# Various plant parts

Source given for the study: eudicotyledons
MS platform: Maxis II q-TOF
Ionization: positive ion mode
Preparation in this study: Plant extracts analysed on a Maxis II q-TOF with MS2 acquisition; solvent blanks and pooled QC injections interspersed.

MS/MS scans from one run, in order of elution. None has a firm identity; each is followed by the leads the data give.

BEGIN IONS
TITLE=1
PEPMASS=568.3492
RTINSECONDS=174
95.0862 41 C7H11+
107.0865 46 C8H11+
109.1020 100 C8H13+
121.1017 60
125.0961 55 C8H13O+
137.0955 49 C9H13O+
157.1017 38 C12H13+
173.1320 45 C13H17+
175.1121 41 C12H15O+
189.1292 55 C13H17O+
301.2168 44 C20H29O2+
515.3328 46
533.3092 46
533.3568 40
END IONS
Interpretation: Best ion formula, uncertain: C30H50NO9+.

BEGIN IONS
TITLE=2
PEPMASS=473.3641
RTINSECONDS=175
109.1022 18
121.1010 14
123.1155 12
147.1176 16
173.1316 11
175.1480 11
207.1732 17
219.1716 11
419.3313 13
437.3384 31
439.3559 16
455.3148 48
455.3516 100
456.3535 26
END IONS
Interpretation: Mass differences fit 3 H2O to 419.3313. Low-mass fragments fit 109.1022 C8H13+.

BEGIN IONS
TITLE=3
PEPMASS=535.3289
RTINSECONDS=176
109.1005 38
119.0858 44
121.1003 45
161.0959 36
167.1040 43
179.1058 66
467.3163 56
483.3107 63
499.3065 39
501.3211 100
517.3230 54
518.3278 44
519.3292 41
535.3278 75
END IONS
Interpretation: Best ion formula, uncertain: C30H47O8+. This ion alone may not settle the call.

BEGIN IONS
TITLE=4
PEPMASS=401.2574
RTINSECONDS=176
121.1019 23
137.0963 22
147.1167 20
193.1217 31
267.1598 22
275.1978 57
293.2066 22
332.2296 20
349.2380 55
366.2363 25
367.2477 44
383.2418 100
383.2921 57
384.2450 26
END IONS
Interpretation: Not annotated.

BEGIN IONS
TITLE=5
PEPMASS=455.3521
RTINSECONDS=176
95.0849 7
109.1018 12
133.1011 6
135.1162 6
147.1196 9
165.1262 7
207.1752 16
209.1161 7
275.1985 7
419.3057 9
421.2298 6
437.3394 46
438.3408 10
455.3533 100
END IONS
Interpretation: The ion is C30H47O3+.

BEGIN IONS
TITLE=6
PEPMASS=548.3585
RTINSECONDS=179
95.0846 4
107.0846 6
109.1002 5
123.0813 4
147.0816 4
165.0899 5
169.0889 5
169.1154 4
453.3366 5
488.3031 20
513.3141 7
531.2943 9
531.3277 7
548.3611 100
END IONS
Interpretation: Low-mass fragments fit 123.0813 C8H11O+.

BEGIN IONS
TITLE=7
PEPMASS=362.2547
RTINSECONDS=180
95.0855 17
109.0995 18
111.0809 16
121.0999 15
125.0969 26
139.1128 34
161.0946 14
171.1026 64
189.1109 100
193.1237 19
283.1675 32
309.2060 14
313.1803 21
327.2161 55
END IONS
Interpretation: Best ion formula, uncertain: C18H36NO6+.

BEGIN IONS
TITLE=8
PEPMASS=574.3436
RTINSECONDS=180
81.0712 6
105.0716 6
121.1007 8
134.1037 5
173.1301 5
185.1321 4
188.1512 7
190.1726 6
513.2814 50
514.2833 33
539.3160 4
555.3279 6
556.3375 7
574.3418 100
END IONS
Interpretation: Low-mass fragments fit 81.0712 C6H9+.

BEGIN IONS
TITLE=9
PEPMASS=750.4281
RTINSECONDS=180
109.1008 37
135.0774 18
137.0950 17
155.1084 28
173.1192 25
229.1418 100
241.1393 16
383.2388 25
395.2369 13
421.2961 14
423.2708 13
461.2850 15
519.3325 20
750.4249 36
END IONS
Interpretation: Not annotated.

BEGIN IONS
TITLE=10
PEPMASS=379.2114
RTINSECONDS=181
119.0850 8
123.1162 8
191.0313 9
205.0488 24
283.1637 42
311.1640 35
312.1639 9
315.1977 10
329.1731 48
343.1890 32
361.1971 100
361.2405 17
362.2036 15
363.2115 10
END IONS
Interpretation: C21H31O6+; most likely C21H30O6 as [M+H]+. No structure assigned.

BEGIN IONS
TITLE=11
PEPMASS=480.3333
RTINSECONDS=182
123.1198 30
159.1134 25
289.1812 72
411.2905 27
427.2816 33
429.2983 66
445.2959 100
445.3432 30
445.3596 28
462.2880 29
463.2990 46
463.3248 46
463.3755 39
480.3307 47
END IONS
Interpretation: Best ion formula, uncertain: C27H46NO6+.

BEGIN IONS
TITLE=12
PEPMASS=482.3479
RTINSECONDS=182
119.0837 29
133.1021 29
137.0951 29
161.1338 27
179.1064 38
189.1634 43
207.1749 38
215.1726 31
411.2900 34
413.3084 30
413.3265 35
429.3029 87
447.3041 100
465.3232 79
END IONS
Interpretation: Mass differences fit NH3 to 465.3232.

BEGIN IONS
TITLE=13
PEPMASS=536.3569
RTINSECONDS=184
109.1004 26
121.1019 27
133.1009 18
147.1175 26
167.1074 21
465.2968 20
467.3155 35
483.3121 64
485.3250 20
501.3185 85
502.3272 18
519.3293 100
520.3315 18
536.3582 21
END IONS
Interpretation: C30H50NO7+; most likely C30H46O7 as [M+NH4]+. No structure assigned.

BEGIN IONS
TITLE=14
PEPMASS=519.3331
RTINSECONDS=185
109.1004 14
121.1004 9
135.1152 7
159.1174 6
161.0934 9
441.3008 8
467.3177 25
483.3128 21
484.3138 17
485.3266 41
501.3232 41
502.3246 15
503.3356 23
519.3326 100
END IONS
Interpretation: The ion is C30H47O7+. This ion alone may not settle the call.

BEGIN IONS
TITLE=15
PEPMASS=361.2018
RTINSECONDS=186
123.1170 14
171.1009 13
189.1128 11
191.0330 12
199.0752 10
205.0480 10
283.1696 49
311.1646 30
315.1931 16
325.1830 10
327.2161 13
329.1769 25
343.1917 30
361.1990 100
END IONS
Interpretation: Mass differences fit H2O to 343.1917, CH4O to 329.1769, H2S to 327.2161.

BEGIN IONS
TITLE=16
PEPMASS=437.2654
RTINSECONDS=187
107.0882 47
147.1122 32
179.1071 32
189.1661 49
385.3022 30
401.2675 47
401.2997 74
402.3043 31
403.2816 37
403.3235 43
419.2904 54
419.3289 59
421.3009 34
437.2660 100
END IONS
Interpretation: Best ion formula, uncertain: C23H37N2O6+. This ion alone may not settle the call. Much of the strong signal is not assigned to this ion.

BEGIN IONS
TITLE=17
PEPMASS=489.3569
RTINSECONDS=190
159.1171 7
189.1655 9 C14H21+
329.2507 8 C22H33O2+
435.3255 8 C30H43O2+ loss of 3 H2O
437.3427 10
453.3360 24 C30H45O3+ loss of 2 H2O
455.3126 9
455.3512 11
471.3087 21
471.3459 45 C30H47O4+ loss of H2O
472.3430 15
473.3271 12 C29H45O5+ loss of CH4
473.3581 10
489.3575 100 C30H49O5+ precursor
END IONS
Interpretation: Best ion formula, uncertain: C30H49O5+.

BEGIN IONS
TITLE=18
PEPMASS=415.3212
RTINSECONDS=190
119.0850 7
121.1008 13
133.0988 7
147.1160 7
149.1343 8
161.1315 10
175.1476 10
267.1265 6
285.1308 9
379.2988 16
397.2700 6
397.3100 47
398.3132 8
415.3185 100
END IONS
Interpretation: Mass differences fit H2O to 397.3100, 2 H2O to 379.2988. Formula candidates: C27H43O3+ (score 0.93, explains 50%). Assuming C27H43O3+: assigned ions: 397.3100 C27H41O2+, 379.2988 C27H39O+, 119.0850 C9H11+.

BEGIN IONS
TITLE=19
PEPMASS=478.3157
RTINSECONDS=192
107.0874 27
121.0999 25
139.1107 68
145.1002 27
161.1310 33
191.1074 26 C12H15O2+
215.1424 46
233.1558 56 C15H21O2+
289.1761 36
425.2704 48 C27H37O4+ loss of 2 H2O + NH3
442.3442 24
443.2827 100 C27H39O5+ loss of H2O + NH3
443.3138 63
461.2945 85 C27H41O6+ loss of NH3
END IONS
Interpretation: Best ion formula, uncertain: C27H44NO6+.

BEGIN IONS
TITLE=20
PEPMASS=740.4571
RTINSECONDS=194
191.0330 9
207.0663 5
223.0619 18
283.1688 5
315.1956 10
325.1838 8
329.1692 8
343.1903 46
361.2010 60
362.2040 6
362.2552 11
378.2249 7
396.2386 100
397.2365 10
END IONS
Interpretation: Formula candidates: C39H66NO12+ (score 0.11, explains 93%); C37H67NNaO12+ (score 0.10, explains 100%).

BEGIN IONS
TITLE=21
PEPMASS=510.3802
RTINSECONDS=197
189.1646 37 C14H21+
207.1380 26 C13H19O2+
207.1754 58 C14H23O+
208.1798 15
429.3436 16
439.3157 17
456.3583 27
457.3349 31 C29H45O4+ loss of 2 H2O + NH3
474.3664 100
475.3720 85
476.3520 41 C29H48O5+•
492.3666 18
493.3519 85 C29H49O6+ loss of NH3
510.3800 28 C29H52NO6+ precursor
END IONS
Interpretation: Best ion formula, uncertain: C29H52NO6+.

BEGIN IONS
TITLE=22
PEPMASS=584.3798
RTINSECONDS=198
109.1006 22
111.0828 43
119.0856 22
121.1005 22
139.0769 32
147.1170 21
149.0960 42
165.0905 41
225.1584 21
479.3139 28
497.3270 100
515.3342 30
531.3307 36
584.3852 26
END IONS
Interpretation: Low-mass fragments fit 139.0769 C8H11O2+, 119.0856 C9H11+.

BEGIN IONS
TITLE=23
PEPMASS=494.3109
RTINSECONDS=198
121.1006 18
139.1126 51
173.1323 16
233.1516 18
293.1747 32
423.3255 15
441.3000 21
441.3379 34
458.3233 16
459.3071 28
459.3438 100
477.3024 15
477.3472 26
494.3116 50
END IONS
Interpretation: Best ion formula, uncertain: C27H44NO7+. Much of the strong signal is not assigned to this ion.

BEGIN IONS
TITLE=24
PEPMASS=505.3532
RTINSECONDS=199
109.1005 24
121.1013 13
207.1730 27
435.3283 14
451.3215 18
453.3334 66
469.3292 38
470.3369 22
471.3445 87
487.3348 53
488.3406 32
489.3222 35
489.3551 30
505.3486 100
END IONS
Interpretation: Mass differences fit 3 H2O to 451.3215.

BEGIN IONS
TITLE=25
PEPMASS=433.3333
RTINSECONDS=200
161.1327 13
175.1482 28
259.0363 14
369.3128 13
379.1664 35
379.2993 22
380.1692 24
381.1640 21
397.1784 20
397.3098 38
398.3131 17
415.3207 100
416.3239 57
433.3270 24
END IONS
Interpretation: The ion is C27H45O4+.

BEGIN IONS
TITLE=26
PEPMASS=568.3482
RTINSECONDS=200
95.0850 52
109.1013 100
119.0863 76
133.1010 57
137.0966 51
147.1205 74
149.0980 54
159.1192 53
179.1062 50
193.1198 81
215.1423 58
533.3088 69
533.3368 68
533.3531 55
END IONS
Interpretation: Best ion formula, uncertain: C30H50NO9+. A better scan would help confirm this.

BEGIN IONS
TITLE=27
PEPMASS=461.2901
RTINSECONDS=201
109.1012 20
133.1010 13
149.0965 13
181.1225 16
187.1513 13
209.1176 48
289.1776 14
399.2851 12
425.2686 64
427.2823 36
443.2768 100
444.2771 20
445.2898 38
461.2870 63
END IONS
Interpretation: Mass differences fit 2 H2O to 425.2686. Low-mass fragments fit 109.1012 C8H13+.

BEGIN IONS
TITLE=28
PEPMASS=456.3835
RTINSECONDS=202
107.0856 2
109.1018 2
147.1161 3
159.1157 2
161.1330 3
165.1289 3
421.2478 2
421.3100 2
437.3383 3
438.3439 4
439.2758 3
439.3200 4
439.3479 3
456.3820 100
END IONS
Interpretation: Best ion formula, uncertain: C30H50NO2+.

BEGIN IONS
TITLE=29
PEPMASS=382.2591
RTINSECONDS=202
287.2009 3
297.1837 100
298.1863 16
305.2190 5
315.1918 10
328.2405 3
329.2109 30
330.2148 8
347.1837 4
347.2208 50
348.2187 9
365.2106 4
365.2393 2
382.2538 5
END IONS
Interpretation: C21H36NO5+; most likely C21H32O5 as [M+NH4]+. No structure assigned.
